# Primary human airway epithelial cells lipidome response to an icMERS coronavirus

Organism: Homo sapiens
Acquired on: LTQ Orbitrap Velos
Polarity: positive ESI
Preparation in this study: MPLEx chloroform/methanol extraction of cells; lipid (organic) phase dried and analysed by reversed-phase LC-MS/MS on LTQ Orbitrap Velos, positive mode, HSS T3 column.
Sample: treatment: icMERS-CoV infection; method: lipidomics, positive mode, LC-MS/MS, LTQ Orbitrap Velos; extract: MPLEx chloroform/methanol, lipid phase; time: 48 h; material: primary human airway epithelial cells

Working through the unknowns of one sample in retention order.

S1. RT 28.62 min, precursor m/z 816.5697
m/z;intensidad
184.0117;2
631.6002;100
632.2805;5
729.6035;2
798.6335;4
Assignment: The ion is C44H83NO10P+. A better scan would help confirm this.
Peak formulas, by exact mass: 631.6002 C42H79O3+

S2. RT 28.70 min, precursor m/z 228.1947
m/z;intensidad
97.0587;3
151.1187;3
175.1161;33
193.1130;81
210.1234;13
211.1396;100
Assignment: The ion is C13H26NO2+. A better scan would help confirm this. Some main peaks are unassigned, so the spectrum may be mixed.

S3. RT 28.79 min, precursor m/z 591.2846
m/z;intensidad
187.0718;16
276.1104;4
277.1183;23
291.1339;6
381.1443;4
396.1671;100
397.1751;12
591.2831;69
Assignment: Ranked ion formulas (unconfirmed): C28H44N2NaO10+ 0.09.

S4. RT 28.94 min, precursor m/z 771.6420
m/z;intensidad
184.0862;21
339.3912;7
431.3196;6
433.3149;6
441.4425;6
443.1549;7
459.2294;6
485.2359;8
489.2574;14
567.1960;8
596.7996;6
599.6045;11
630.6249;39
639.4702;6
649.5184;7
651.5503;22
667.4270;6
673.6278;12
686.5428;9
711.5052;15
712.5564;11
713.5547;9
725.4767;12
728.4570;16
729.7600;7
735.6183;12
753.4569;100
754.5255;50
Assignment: Mass differences fit 2 H2O to 735.6183, C2H8NO4P to 630.6249.

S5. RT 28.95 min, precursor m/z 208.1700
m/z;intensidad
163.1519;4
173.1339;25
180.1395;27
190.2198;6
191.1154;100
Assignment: Mass differences fit C2H4 to 180.1395, H2O + NH3 to 173.1339.

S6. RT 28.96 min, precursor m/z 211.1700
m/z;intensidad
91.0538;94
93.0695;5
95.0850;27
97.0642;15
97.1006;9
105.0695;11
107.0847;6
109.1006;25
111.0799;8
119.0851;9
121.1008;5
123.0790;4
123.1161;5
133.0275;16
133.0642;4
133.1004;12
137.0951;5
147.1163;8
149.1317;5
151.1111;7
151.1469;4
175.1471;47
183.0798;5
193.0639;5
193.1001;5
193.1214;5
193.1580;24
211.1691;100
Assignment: Likely formula C13H22O2 ([M+H]+, ion C13H23O2+).
Peak formulas, by exact mass: 211.1691 precursor | 193.1580 C13H21O+ (loss of H2O) | 175.1471 C13H19+ (loss of 2 H2O) | 151.1469 C11H19+ (loss of C2H4O2) | 151.1111 C10H15O+ (loss of C3H8O) | 149.1317 C11H17+ (loss of C2H6O2) | 147.1163 C11H15+ (loss of C2H8O2) | 137.0951 C9H13O+ (loss of C4H10O) | 133.1004 C10H13+ (loss of C3H10O2) | 123.1161 C9H15+ (loss of C4H8O2) | 121.1008 C9H13+ (loss of C4H10O2) | 111.0799 C7H11O+ | 109.1006 C8H13+ | 107.0847 C8H11+ | 105.0695 C8H9+ | 97.1006 C7H13+ | 97.0642 C6H9O+ | 95.0850 C7H11+ | 93.0695 C7H9+ | 91.0538 C7H7+

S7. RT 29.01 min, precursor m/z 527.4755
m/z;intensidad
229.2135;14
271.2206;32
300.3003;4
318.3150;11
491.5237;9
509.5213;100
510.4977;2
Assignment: The ion is C31H63N2O4+. A better scan would help confirm this. Some main peaks are unassigned, so the spectrum may be mixed.

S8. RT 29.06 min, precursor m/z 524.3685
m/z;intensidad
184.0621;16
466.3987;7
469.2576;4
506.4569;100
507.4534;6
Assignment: Tentative composition C26H55NO7P+. A better scan would help confirm this. Some main peaks are unassigned, so the spectrum may be mixed.

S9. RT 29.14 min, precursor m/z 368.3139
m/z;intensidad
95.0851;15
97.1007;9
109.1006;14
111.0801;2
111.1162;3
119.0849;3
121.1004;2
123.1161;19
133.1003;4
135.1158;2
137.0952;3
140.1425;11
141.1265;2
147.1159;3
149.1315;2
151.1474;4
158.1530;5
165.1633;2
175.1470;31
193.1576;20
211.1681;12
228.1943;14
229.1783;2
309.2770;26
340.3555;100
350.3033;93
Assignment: The ion is C22H42NO3+.
Peak formulas, by exact mass: 350.3033 C22H40NO2+ (loss of H2O) | 309.2770 C20H37O2+ (loss of C2H5NO) | 228.1943 C13H26NO2+ | 211.1681 C13H23O2+ | 193.1576 C13H21O+ | 175.1470 C13H19+ | 158.1530 C9H20NO+ | 140.1425 C9H18N+ | 123.1161 C9H15+ | 109.1006 C8H13+ | 97.1007 C7H13+ | 95.0851 C7H11+

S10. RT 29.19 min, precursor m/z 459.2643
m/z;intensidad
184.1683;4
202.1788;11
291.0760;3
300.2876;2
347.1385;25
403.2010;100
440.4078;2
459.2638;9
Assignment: Tentative composition C27H40O4P+.
Peak formulas, by exact mass: 459.2638 precursor | 403.2010 C23H32O4P+ (loss of C4H8) | 347.1385 C19H24O4P+

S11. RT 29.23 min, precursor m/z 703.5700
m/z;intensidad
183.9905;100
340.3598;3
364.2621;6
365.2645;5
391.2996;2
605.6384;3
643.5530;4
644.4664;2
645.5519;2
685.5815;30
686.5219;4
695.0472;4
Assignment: Ranked ion formulas (unconfirmed): C39H80N2O6P+ 0.10.

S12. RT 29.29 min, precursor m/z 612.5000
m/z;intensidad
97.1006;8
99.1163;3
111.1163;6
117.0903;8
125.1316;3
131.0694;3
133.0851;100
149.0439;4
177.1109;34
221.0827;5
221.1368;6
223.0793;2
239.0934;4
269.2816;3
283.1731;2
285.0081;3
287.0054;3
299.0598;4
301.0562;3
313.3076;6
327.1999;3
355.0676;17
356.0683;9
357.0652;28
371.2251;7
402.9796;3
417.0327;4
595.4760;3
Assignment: [M+NH4]+ of C32H66O9; a weak lead is CCCCCCCCCCCCCCCCOCCOCCOCCOCCOCCOCCOCCOCCO or something close to it.
Ranked candidates for C32H66O9 [M+NH4]+: CCCCCCCCCCCCCCCCOCCOCCOCCOCCOCCOCCOCCOCCO, p=0.29 | CCCCCCCCCCCCCCCCC(O)COCCOCCOCCOCCOCCOCCOCCO, p=0.03 | other, p=0.68
Peak formulas, by exact mass: 371.2251 C16H35O9+ | 313.3076 C20H41O2+ | 149.0439 C5H9O5+ | 117.0903 C6H13O2+ | 111.1163 C8H15+ | 97.1006 C7H13+

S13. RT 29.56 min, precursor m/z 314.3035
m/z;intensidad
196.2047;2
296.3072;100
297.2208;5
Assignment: Tentative composition C19H40NO2+. Some main peaks are unassigned, so the spectrum may be mixed.

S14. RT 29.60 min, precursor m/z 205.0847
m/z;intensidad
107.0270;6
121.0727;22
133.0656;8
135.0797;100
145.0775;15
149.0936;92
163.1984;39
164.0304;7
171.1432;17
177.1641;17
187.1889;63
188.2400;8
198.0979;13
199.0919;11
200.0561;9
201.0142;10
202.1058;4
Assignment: Tentative composition C12H13O3+. Some main peaks are unassigned, so the spectrum may be mixed.

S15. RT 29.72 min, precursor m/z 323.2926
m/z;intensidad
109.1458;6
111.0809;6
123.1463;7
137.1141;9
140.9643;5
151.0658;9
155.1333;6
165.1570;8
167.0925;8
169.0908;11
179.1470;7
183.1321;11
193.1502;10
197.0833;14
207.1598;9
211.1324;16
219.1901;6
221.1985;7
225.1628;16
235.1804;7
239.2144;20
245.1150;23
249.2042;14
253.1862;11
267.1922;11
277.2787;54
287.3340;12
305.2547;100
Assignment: Tentative composition C21H39O2+. A better scan would help confirm this. Some main peaks are unassigned, so the spectrum may be mixed.

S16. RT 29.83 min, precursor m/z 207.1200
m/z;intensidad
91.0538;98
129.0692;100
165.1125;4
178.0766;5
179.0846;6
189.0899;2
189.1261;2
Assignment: Fragments with one fitting formula: 91.0538 C7H7+. Commonly read as 91.0538 (benzyl or tropylium), though other structures fit. Ranked ion formulas (unconfirmed): C13H19S+ 0.22.

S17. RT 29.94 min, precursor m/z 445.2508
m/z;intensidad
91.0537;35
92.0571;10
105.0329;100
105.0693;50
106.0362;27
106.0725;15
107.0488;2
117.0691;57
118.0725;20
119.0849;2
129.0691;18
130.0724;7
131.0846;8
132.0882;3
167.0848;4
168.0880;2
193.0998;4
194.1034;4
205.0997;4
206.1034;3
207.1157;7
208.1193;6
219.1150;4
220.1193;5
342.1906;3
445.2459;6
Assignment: Fragments with one fitting formula: 131.0846 C10H11+, 129.0691 C10H9+, 117.0691 C9H9+, 105.0693 C8H9+, 91.0537 C7H7+. Commonly read as 91.0537 (benzyl or tropylium), though other structures fit.

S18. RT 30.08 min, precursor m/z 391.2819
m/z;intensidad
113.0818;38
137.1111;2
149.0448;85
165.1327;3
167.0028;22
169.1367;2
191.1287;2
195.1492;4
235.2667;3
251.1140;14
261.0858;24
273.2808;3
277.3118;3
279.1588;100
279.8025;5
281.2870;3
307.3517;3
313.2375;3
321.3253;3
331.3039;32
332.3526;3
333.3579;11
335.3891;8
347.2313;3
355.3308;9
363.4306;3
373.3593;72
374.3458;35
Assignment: Tentative composition C24H39O4+. Some main peaks are unassigned, so the spectrum may be mixed.

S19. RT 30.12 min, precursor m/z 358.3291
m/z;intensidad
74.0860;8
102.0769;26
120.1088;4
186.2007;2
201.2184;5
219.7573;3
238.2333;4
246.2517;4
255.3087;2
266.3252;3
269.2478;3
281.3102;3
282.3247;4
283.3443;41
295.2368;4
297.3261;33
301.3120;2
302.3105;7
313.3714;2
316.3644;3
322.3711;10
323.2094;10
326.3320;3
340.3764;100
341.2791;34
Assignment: The ion is C21H44NO3+. A better scan would help confirm this. Some main peaks are unassigned, so the spectrum may be mixed.
